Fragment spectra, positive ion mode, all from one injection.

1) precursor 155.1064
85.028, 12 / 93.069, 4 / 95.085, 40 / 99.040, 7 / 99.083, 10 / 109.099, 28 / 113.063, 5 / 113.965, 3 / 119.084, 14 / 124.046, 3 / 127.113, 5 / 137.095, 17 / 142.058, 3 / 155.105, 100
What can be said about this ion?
Ion formula C9H15O2+; adduct and structure open. A better scan would help confirm this. Retention 3.4 min.

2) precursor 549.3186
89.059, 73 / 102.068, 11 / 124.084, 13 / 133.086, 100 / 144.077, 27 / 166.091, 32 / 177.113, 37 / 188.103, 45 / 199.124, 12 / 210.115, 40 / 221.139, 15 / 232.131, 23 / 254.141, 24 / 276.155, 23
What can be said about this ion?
Small ions: 133.086 C6H13O3+, 89.059 C4H9O2+. Commonly read as 133.086 (polyethylene glycol unit), 89.059 (polyethylene glycol unit), though other structures fit. Retention 3.4 min.

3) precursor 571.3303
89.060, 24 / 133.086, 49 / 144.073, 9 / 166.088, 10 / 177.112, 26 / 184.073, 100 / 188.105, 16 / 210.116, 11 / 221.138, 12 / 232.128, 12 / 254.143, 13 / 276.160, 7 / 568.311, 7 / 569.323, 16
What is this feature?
Small ions: 133.086 C6H13O3+, 89.060 C4H9O2+. Commonly read as 133.086 (polyethylene glycol unit), 89.060 (polyethylene glycol unit), though other structures fit. Retention 3.4 min.

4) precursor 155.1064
85.025, 5 / 93.070, 14 C7H9+ loss of C2H6O2 / 95.048, 9 / 95.086, 47 C7H11+ loss of C2H4O2 / 99.044, 6 C5H7O2+ loss of C4H8 / 99.081, 11 C6H11O+ loss of C3H4O / 107.083, 6 / 109.101, 23 C8H13+ loss of CH2O2 / 110.105, 7 / 119.089, 10 / 127.111, 8 C8H15O+ loss of CO / 131.969, 4 / 137.093, 28 / 155.106, 100 precursor
Identity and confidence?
Likely formula C9H14O2 ([M+H]+, ion C9H15O2+). Likely class: Lactones. A better scan would help confirm this. Confidence 0.92. Retention 3.4 min.
Chance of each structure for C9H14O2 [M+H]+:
Octahydrocoumarin, trans-(-)-, O=C1CCC2CCCCC2O1 (0.30)
5-pent-1-enyloxolan-2-one, CCCC=CC1CCC(=O)O1 (0.16)
5-(3-methylbut-1-enyl)oxolan-2-one, CC(C)C=CC1CCC(=O)O1 (0.04)
5-(2,2-dimethylcyclopropyl)oxolan-2-one, CC1(C)CC1C1CCC(=O)O1 (0.03)
not listed (0.47)

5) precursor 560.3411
80.054, 12 / 87.043, 12 C4H7O2+ / 89.060, 71 C4H9O2+ / 102.069, 11 / 124.082, 14 / 133.085, 100 C6H13O3+ / 146.097, 8 C10H12N+ / 155.099, 30 / 175.097, 18 C8H15O4+ / 177.111, 89 / 199.125, 40 / 221.138, 42 C10H21O5+ / 243.149, 20 / 265.167, 15 C15H23NO3+•
Annotation?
Best ion formula, uncertain: C28H50NO10+. A better scan would help confirm this. Confidence 0.84. Retention 3.4 min.

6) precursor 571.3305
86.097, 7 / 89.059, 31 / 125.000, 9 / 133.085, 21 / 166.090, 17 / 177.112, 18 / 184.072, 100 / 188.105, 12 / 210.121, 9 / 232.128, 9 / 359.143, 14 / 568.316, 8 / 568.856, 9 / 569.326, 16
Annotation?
Small ions: 89.059 C4H9O2+. Commonly read as 89.059 (polyethylene glycol unit), though other structures fit. Retention 3.4 min.

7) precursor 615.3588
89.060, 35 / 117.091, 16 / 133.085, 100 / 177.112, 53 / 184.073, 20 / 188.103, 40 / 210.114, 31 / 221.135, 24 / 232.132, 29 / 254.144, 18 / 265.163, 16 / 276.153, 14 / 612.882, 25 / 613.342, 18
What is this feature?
Small ions: 133.085 C6H13O3+, 117.091 C6H13O2+, 89.060 C4H9O2+. Commonly read as 133.085 (polyethylene glycol unit), 89.060 (polyethylene glycol unit), though other structures fit. Retention 3.5 min.

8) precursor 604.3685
87.043, 22 C4H7O2+ / 89.059, 84 C4H9O2+ / 102.066, 13 / 117.089, 15 / 131.073, 13 C9H9N+• / 133.085, 100 C6H13O3+ / 146.094, 11 / 155.098, 31 / 168.105, 14 / 177.111, 91 / 199.124, 34 / 221.138, 55 C10H21O5+ / 243.151, 29 / 265.163, 15 C12H25O6+
What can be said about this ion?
Ion formula C30H54NO11+; adduct and structure open. A better scan would help confirm this. Confidence 0.90. Retention 3.5 min.

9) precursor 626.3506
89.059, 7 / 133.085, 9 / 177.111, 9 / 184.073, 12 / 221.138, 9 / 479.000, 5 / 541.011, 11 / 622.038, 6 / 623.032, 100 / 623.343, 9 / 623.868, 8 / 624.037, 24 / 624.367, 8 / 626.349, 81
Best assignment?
Ion formula C30H53NNaO11+; adduct and structure open. Another ion of the same compound would help confirm this. Retention 3.5 min.

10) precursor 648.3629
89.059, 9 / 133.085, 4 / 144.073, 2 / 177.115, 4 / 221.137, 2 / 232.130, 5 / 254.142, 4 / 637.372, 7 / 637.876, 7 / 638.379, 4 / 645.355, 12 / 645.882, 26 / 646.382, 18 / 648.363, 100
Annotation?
Small ions: 133.085 C6H13O3+, 89.059 C4H9O2+. Commonly read as 89.059 (polyethylene glycol unit), though other structures fit. Retention 3.5 min.

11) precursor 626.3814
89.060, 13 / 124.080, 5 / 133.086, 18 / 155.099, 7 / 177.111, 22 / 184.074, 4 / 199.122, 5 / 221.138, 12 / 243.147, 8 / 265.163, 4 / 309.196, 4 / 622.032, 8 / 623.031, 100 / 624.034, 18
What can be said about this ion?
Small ions: 133.086 C6H13O3+, 89.060 C4H9O2+. Commonly read as 133.086 (polyethylene glycol unit), though other structures fit. Retention 3.5 min.

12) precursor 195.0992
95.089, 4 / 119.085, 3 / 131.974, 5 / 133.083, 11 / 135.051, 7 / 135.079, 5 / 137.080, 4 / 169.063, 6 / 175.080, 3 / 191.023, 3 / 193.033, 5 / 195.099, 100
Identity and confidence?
Best ion formula, uncertain: C9H16NaO3+. A better scan would help confirm this. Retention 3.5 min.

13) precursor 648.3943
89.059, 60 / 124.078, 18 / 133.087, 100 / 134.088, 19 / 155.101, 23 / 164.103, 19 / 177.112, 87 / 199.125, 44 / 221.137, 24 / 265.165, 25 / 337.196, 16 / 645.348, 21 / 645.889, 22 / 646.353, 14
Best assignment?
Best ion formula, uncertain: C32H58NO12+. A better scan would help confirm this. Retention 3.5 min.

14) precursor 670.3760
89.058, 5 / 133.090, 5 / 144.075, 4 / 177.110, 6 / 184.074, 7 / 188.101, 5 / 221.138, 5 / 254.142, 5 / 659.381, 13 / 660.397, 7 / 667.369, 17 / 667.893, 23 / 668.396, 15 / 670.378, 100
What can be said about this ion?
Best ion formula, uncertain: C32H57NNaO12+. Another ion of the same compound would help confirm this. Retention 3.5 min.

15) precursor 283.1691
107.049, 100 C7H7O+ / 108.050, 5 / 133.065, 13 C9H9O+ / 135.086, 5 / 147.078, 10 / 151.040, 3 / 189.127, 15 C13H17O+ loss of C6H6O / 219.151, 5 / 225.142, 3 / 232.018, 5 / 265.092, 3 / 271.115, 4 / 281.134, 5 / 283.169, 30 precursor
Annotation?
Ion formula C19H23O2+; adduct and structure open. A better scan would help confirm this. Confidence 0.93. Retention 3.6 min.

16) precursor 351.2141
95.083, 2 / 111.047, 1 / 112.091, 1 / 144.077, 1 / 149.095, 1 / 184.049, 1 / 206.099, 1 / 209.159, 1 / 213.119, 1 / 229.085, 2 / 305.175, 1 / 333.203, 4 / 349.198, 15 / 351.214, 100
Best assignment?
Likely formula C18H32O5 ([M+Na]+, ion C18H32NaO5+). Retention 3.6 min.

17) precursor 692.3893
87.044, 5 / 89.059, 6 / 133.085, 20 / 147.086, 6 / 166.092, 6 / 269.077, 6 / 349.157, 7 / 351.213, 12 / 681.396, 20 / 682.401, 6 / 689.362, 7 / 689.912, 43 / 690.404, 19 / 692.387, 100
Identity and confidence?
Small ions: 89.059 C4H9O2+, 87.044 C4H7O2+. Commonly read as 89.059 (polyethylene glycol unit), though other structures fit. Retention 3.6 min.

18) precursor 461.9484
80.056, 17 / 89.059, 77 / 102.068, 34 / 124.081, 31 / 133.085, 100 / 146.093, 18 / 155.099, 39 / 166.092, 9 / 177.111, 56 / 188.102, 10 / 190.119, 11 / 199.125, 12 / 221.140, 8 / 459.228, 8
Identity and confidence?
Small ions: 89.059 C4H9O2+. Commonly read as 89.059 (polyethylene glycol unit), though other structures fit. Retention 3.6 min.

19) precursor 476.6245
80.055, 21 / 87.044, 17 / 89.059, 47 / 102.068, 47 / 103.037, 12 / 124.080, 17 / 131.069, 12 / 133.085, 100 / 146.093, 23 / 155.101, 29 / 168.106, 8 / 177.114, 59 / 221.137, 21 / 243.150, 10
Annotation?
Small ions: 89.059 C4H9O2+, 87.044 C4H7O2+. Commonly read as 89.059 (polyethylene glycol unit), though other structures fit. Retention 3.6 min.

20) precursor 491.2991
80.055, 17 / 87.044, 14 C4H7O2+ / 89.060, 49 / 102.068, 18 / 103.039, 15 C4H7O3+ / 124.081, 34 / 133.085, 100 / 146.093, 23 / 155.097, 42 / 164.105, 11 / 177.111, 44 / 199.126, 21 / 221.141, 22 / 489.248, 21
What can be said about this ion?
Best ion formula, uncertain: C28H43O7+. A better scan would help confirm this. Confidence 0.78. Retention 3.7 min.

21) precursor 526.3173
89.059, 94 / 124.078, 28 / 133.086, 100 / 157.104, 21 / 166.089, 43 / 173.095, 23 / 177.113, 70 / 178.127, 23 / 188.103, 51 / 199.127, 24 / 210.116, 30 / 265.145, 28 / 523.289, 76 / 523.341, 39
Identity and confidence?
Small ions: 133.086 C6H13O3+, 89.059 C4H9O2+. Commonly read as 133.086 (polyethylene glycol unit), 89.059 (polyethylene glycol unit), though other structures fit. Retention 3.7 min.

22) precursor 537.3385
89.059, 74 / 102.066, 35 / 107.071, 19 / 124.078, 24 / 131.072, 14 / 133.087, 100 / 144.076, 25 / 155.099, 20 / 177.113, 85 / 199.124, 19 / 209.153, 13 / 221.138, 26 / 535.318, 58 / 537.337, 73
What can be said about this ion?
Best ion formula, uncertain: C27H54O6PS+. A better scan would help confirm this. Retention 3.7 min.

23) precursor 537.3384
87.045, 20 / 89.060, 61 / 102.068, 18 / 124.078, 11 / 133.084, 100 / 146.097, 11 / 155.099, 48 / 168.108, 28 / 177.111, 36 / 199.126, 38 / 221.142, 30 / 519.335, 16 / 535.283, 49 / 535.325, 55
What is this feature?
Best ion formula, uncertain: C27H54O6PS+. A better scan would help confirm this. Retention 3.7 min.

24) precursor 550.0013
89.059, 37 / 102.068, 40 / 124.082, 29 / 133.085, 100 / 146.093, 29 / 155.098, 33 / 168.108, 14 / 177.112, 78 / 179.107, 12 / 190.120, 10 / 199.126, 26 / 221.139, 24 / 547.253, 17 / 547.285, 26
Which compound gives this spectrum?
Small ions: 89.059 C4H9O2+. Commonly read as 89.059 (polyethylene glycol unit), though other structures fit. Retention 3.7 min.

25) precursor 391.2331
83.086, 16 / 97.100, 13 C7H13+ / 111.080, 12 C7H11O+ / 125.095, 17 C8H13O+ / 129.093, 12 / 175.098, 10 / 203.126, 15 / 217.146, 29 / 231.123, 31 C11H19O5+ / 245.139, 19 C12H21O5+ / 355.208, 26 / 356.216, 10 / 373.221, 100 C19H33O7+ loss of H2O / 389.194, 15
What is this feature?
Best ion formula, uncertain: C19H35O8+. A better scan would help confirm this. Confidence 0.75. Retention 3.8 min.
Chance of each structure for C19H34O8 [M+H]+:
CCC(CC(C)C(=O)OCC(O)COC(=O)CCCCCCO)C(=O)OC (0.13)
not listed (0.87)

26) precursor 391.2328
129.093, 7 / 157.085, 6 / 175.096, 11 C8H15O4+ / 203.128, 13 / 213.111, 11 C11H17O4+ / 217.143, 16 C11H21O4+ / 227.130, 12 / 231.120, 27 / 245.140, 26 / 355.210, 19 C19H31O6+ loss of 2 H2O / 373.222, 100 C19H33O7+ loss of H2O / 374.224, 24 / 375.214, 7 / 389.196, 18
Best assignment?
Best ion formula, uncertain: C19H35O8+. A better scan would help confirm this. Confidence 0.75. Retention 3.8 min.
Chance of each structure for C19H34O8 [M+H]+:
CCC(CC(C)C(=O)OCC(O)COC(=O)CCCCCCO)C(=O)OC (0.13)
not listed (0.87)

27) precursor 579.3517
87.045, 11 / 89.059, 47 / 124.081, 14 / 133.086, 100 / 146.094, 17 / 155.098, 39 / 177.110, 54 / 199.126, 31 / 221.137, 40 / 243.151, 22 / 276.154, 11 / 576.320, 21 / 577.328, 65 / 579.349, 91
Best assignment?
Best ion formula, uncertain: C32H51O9+. A better scan would help confirm this. Retention 3.8 min.

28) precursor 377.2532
81.070, 11 C6H9+ / 83.082, 9 / 119.086, 10 C9H11+ / 126.098, 12 / 137.097, 9 C9H13O+ / 143.106, 13 C8H15O2+ / 191.120, 9 / 209.111, 10 / 217.143, 100 C11H21O4+ / 233.128, 11 / 237.144, 9 / 341.195, 11 / 359.240, 20 / 375.191, 29
What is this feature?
Likely formula C19H36O7 ([M+H]+, ion C19H37O7+). Confidence 0.79. Retention 3.8 min.
Chance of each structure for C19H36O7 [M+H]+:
CC(C)(CCCCOCCCCC(C)(C)C(=O)OCC(O)CO)C(=O)O (in silico) (0.11)
CCCC(CCC)(OCC(O)COC(CCC)(CCC)C(=O)O)C(=O)O (0.08)
CC(C)(COCC(O)COCC(C)(C)COCC1CO1)COCC1CO1 (0.03)
CCCC(CCC)(OCC(CO)OC(CCC)(CCC)C(=O)O)C(=O)O (0.03)
not listed (0.75)

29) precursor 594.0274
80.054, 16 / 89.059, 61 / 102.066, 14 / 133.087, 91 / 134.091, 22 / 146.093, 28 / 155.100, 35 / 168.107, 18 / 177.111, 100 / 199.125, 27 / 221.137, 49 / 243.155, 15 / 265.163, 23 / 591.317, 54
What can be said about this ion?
Small ions: 89.059 C4H9O2+. Commonly read as 89.059 (polyethylene glycol unit), though other structures fit. Retention 3.8 min.
